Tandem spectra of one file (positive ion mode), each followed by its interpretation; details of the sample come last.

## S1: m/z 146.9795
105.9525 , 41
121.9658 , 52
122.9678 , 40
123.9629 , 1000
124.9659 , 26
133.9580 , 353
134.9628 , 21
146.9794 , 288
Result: Likely inorganic or metal-containing ion. RT 9.4 min.

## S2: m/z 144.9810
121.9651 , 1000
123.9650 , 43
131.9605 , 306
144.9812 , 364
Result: Likely inorganic or metal-containing ion. RT 9.5 min.

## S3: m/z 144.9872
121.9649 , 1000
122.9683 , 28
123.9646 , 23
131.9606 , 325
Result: Likely inorganic or metal-containing ion. RT 9.6 min.

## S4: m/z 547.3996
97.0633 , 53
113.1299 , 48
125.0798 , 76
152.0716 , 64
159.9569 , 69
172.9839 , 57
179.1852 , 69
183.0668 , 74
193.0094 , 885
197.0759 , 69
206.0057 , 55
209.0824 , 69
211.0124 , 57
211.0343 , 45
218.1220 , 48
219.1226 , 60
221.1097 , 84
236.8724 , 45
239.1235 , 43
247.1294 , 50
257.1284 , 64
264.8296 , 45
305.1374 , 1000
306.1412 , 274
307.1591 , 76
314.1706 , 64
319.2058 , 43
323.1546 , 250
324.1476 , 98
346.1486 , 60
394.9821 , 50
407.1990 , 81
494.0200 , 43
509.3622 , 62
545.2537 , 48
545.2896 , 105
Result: Ion C33H55O6+, likely [M+H]+ of C33H54O6; structure open. Some main peaks are unassigned, so the spectrum may be mixed. RT 9.6 min.

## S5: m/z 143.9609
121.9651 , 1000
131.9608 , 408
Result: Likely inorganic or metal-containing ion. This scan alone may not settle the call. RT 9.8 min.

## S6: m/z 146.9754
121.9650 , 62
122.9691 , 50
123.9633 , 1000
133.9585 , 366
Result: Likely inorganic or metal-containing ion. RT 9.8 min.

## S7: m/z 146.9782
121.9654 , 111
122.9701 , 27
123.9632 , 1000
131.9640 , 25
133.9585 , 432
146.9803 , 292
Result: Likely inorganic or metal-containing ion. RT 9.9 min.

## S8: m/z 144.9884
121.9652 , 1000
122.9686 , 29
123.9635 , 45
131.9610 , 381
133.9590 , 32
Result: Likely inorganic or metal-containing ion. RT 10.0 min.

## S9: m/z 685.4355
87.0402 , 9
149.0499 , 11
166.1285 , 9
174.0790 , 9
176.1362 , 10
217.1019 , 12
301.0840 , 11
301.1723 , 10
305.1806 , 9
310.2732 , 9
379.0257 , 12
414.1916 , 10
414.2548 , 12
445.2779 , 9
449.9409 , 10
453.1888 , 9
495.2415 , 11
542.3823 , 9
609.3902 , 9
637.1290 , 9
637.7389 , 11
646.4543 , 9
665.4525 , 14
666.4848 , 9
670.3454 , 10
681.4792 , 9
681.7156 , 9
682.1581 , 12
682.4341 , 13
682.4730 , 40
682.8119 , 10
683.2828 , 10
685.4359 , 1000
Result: Composition C42H63NaO4P+; not identified further. This ion alone may not settle the call. RT 10.0 min.

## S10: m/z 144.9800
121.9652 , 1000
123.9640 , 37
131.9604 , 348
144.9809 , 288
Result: Likely inorganic or metal-containing ion. RT 10.2 min.

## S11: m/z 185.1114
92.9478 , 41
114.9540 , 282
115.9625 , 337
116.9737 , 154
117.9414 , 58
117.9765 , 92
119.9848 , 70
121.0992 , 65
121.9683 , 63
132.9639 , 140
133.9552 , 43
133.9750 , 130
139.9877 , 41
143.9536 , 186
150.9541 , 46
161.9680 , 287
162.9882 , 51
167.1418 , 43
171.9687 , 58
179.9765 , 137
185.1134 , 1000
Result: Likely inorganic or metal-containing ion. RT 10.3 min.

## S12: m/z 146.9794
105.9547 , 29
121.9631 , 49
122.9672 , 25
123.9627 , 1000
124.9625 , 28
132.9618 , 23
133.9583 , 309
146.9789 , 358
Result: Likely inorganic or metal-containing ion. RT 10.3 min.

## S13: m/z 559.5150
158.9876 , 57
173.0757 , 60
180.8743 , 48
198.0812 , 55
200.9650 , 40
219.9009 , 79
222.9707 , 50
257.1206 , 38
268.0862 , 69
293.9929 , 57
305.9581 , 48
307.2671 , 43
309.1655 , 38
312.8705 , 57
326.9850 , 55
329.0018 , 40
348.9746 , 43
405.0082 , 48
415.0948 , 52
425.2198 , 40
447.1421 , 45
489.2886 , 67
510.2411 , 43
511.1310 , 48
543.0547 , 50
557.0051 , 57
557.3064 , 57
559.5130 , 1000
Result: Best ion formula, uncertain: C34H68N2NaO2+. This ion alone may not settle the call. RT 10.3 min.

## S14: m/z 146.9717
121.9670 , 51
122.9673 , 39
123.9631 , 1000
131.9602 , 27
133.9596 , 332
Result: Likely inorganic or metal-containing ion. RT 10.3 min.

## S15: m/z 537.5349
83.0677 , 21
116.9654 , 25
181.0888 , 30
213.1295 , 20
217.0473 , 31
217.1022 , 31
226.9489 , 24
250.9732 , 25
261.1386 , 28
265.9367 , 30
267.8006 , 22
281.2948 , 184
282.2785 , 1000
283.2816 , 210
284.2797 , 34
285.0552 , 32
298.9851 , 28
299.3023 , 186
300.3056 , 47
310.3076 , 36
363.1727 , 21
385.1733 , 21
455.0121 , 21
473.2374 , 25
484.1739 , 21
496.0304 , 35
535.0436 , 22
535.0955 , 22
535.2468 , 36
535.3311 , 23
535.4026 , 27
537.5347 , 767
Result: [M+H]+ of C34H68N2O2; a weak lead is N-[2-(hexadecanoylamino)ethyl]hexadecanamide, CCCCCCCCCCCCCCCC(=O)NCCNC(=O)CCCCCCCCCCCCCCC or something close to it. This scan alone may not settle the call. RT 10.4 min.
Annotated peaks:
m/z 281.2948 C18H37N2+
m/z 282.2785 C18H36NO+
m/z 537.5347 precursor
Candidates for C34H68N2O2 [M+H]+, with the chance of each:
N-[2-(hexadecanoylamino)ethyl]hexadecanamide, CCCCCCCCCCCCCCCC(=O)NCCNC(=O)CCCCCCCCCCCCCCC, p=70%
none of these, p=30%

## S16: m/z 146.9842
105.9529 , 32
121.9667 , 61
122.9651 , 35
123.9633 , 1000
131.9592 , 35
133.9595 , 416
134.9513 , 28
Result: Likely inorganic or metal-containing ion. RT 10.4 min.

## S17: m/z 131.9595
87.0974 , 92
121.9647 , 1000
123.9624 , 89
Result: Likely inorganic or metal-containing ion. This scan alone may not settle the call. RT 10.5 min.
